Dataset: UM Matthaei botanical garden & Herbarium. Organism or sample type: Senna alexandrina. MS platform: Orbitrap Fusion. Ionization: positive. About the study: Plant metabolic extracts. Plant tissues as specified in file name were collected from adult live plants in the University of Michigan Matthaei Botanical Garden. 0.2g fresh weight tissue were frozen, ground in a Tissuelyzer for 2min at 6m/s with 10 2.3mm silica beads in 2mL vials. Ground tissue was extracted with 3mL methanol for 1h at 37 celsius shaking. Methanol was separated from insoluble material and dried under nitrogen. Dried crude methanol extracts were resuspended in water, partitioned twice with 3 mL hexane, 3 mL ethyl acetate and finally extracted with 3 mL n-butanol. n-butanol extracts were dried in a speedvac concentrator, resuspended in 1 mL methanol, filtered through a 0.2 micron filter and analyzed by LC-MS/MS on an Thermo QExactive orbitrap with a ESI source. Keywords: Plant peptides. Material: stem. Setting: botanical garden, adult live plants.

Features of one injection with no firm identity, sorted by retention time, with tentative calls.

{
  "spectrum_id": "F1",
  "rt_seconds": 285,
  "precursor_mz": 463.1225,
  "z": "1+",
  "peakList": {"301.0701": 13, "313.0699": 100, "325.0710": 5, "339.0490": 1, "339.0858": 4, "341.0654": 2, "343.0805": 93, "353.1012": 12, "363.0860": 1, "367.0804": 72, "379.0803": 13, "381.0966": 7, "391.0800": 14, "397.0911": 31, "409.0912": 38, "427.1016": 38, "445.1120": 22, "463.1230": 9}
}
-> Composition C22H23O11+; not identified further.

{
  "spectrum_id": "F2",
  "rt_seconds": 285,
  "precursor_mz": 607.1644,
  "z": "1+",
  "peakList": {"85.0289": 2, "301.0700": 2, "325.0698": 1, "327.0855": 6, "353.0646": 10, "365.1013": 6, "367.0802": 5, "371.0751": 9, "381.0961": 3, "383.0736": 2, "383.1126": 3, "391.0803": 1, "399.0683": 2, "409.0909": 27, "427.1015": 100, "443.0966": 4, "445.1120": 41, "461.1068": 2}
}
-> C28H31O15+; most likely C28H30O15 as [M+H]+. No structure assigned.

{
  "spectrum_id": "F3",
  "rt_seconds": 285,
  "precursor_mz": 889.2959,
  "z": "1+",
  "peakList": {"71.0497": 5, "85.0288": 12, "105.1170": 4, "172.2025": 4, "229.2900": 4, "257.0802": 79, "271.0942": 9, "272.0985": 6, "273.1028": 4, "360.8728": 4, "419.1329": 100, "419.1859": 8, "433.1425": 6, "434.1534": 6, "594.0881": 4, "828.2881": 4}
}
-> C39H53O23+; most likely C39H52O23 as [M+H]+. No structure assigned. Class: Flavonoids. (p = 0.89).
Peaks: 71.0497 C4H7O+ | 85.0288 C4H5O2+ | 257.0802 C15H13O4+ | 419.1329 C21H23O9+ | 419.1859 C26H27O5+

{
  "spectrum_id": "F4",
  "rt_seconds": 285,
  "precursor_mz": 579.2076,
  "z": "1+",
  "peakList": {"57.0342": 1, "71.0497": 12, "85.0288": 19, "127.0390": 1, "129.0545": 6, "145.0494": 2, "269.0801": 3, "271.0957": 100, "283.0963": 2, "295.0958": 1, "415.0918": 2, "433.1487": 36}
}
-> C28H35O13+; most likely C28H34O13 as [M+H]+. No structure assigned.

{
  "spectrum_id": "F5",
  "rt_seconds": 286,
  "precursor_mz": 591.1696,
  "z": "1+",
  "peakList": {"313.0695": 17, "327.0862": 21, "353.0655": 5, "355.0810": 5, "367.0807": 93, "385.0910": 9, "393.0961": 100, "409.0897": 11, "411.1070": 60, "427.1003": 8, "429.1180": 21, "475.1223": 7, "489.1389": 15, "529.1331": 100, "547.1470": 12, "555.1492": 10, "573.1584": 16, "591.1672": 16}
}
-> C28H31O14+; most likely C28H30O14 as [M+H]+. No structure assigned. Class: Flavonoids. (p = 0.80).
Peaks: 327.0862 C18H15O6+ | 353.0655 C19H13O7+ | 355.0810 C19H15O7+ | 367.0807 C20H15O7+ | 385.0910 C20H17O8+ | 411.1070 C22H19O8+ | 429.1180 C22H21O9+ | 489.1389 C24H25O11+ | 529.1331 C26H25O12+ | 555.1492 C28H27O12+ | 591.1672 C28H31O14+ precursor

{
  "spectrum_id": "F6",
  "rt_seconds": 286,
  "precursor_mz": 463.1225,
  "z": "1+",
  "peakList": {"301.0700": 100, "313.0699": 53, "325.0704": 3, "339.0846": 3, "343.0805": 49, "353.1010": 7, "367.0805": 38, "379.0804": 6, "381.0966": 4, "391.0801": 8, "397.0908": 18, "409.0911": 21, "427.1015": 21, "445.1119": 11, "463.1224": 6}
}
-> Composition C22H23O11+; not identified further.

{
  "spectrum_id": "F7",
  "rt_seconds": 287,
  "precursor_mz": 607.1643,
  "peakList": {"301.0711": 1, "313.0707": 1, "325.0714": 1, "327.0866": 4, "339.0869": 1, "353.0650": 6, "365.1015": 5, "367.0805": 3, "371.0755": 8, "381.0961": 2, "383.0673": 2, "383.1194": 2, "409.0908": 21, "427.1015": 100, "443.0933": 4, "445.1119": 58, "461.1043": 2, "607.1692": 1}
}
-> C28H31O15+; most likely C28H30O15 as [M+H]+. No structure assigned.

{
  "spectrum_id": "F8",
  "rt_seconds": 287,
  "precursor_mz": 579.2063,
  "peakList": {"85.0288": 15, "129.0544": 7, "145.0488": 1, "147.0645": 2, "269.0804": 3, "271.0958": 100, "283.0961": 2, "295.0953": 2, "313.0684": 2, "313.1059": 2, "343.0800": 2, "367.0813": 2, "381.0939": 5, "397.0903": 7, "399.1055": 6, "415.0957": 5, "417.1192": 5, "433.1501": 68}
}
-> C28H35O13+; most likely C28H34O13 as [M+H]+. No structure assigned. (p = 0.77).
Peaks: 85.0288 C4H5O2+ | 129.0544 C6H9O3+ | 271.0958 C16H15O4+ | 417.1192 C21H21O9+ | 433.1501 C22H25O9+

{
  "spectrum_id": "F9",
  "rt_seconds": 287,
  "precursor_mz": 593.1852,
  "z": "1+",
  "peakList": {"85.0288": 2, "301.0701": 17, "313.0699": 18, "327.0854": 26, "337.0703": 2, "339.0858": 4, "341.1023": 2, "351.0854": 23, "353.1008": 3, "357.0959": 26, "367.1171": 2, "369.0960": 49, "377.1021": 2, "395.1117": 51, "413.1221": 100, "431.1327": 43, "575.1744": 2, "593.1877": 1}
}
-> Composition C28H33O14+; not identified further.

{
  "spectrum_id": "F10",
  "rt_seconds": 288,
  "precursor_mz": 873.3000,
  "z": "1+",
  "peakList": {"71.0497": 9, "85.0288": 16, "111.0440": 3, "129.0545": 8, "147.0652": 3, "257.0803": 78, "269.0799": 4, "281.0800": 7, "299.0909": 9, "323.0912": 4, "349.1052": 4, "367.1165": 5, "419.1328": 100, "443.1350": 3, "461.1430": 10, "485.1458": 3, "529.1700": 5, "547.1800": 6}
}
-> C39H53O22+; most likely C39H52O22 as [M+H]+. No structure assigned.

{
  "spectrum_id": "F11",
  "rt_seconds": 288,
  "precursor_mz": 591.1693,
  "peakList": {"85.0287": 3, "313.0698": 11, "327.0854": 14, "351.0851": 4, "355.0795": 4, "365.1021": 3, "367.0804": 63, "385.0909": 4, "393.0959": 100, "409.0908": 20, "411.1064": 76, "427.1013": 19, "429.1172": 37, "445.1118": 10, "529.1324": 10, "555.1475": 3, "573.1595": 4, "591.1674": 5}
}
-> Composition C28H31O14+; not identified further.

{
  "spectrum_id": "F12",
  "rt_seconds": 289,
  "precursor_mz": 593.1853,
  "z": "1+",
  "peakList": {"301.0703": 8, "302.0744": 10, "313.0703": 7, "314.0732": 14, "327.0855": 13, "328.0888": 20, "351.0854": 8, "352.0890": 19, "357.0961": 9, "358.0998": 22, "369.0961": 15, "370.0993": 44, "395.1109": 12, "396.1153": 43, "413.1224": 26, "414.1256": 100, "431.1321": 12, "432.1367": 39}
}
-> Composition C28H33O14+; not identified further. This scan alone may not settle the call. Some main peaks are unassigned, so the spectrum may be mixed.

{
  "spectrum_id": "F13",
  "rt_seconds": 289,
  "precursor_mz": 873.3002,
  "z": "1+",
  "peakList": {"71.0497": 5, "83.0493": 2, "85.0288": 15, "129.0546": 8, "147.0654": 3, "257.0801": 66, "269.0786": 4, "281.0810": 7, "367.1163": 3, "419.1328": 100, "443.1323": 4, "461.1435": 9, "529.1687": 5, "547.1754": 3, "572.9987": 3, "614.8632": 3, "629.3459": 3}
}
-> C39H53O22+; most likely C39H52O22 as [M+H]+. No structure assigned.

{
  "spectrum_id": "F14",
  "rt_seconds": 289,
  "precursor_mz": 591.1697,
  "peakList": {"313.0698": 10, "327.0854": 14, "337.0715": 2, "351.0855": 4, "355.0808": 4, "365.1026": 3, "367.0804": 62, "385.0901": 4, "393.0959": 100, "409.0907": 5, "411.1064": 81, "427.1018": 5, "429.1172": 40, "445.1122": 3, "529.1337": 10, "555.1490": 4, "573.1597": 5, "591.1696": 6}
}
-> Composition C28H31O14+; not identified further.

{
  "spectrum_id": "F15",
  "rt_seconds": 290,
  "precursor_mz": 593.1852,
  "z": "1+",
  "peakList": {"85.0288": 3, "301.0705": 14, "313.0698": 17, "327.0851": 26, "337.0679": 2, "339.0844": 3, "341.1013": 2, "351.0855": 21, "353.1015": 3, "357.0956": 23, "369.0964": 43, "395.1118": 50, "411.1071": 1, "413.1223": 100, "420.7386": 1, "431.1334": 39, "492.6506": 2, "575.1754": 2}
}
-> C28H33O14+; most likely C28H32O14 as [M+H]+. No structure assigned. (p = 1.00).
Peaks: 301.0705 C16H13O6+ | 369.0964 C20H17O7+ | 395.1118 C22H19O7+ | 413.1223 C22H21O8+ | 431.1334 C22H23O9+
Ranked candidates for C28H32O14 [M+H]+: COc1cc(-c2cc(=O)c3c(O)c(C4CC(O)C(O)C(C)O4)c(OC4OC(CO)C(O)C(O)C4O)cc3o2)ccc1O (0.18) | Torosaflavone B 3'-O-glucopyranoside, COc1ccc(-c2cc(=O)c3c(O)c(C4CC(O)C(O)C(C)O4)c(O)cc3o2)cc1OC1OC(CO)C(O)C(O)C1O (0.05) | none of these (0.77)

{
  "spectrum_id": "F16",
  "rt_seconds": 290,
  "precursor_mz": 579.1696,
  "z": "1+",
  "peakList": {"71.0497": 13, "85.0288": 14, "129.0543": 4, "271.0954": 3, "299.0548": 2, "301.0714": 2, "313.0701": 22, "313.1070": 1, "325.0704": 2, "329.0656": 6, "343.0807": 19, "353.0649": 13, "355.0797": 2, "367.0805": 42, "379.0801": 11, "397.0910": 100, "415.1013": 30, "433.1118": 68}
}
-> Composition C27H31O14+; not identified further.

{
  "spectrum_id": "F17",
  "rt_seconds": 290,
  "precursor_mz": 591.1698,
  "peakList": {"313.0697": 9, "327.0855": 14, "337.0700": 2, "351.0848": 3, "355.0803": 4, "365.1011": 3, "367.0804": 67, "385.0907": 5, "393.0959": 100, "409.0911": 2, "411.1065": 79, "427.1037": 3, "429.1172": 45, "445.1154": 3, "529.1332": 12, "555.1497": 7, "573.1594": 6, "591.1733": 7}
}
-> Composition C28H31O14+; not identified further.

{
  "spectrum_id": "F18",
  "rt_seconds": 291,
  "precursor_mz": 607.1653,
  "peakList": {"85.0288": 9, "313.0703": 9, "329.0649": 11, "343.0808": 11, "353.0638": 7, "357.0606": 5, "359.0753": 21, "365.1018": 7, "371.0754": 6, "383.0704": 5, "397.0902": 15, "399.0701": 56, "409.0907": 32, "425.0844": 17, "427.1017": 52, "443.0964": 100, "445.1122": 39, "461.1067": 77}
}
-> C28H31O15+; most likely C28H30O15 as [M+H]+. No structure assigned.

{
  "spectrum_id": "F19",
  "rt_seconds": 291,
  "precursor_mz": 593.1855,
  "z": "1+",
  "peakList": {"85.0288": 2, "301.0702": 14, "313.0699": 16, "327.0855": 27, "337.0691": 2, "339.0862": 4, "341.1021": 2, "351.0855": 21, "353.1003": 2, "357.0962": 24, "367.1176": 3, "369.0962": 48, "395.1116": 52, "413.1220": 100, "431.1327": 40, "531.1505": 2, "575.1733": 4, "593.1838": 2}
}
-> Composition C28H33O14+; not identified further.

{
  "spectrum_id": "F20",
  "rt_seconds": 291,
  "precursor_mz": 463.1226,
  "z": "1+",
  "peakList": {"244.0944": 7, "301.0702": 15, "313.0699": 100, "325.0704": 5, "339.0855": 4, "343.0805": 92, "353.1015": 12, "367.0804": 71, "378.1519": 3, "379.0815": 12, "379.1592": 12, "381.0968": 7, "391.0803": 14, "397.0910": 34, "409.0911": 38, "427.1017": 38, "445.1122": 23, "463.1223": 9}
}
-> Composition C22H23O11+; not identified further.

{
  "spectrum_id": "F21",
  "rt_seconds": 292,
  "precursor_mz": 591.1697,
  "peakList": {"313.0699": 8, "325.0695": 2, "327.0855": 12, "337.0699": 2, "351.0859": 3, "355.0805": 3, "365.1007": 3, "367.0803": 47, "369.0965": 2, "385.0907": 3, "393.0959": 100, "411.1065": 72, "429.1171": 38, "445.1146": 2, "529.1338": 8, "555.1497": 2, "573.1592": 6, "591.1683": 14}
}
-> Composition C28H31O14+; not identified further.

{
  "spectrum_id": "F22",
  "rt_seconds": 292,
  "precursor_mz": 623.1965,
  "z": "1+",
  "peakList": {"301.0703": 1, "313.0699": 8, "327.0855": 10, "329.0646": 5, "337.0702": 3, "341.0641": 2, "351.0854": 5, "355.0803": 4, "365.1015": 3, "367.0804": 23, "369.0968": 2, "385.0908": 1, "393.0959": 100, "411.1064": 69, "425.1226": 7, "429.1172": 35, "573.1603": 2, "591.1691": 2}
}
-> C29H35O15+; most likely C29H34O15 as [M+H]+. No structure assigned.

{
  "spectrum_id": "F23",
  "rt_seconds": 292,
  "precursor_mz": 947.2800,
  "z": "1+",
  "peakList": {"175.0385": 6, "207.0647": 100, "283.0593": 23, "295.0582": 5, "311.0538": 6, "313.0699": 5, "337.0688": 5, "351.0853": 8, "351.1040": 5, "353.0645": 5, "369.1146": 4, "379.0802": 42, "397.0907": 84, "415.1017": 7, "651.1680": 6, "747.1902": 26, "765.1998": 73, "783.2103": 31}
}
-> C44H51O23+; most likely C44H50O23 as [M+H]+. No structure assigned.

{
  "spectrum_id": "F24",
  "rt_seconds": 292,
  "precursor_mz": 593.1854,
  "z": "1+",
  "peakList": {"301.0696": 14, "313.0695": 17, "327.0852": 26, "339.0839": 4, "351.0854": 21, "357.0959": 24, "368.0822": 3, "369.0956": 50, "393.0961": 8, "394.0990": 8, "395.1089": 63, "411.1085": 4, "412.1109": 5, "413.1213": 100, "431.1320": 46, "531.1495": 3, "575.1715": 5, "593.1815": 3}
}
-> Composition C28H33O14+; not identified further.

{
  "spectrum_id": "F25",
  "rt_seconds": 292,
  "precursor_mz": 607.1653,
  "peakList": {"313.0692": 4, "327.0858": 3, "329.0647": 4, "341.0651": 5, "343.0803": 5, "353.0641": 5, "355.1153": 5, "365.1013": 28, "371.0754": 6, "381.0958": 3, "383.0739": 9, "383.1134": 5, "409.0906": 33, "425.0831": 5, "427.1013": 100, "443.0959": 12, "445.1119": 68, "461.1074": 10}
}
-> C28H31O15+; most likely C28H30O15 as [M+H]+. No structure assigned.
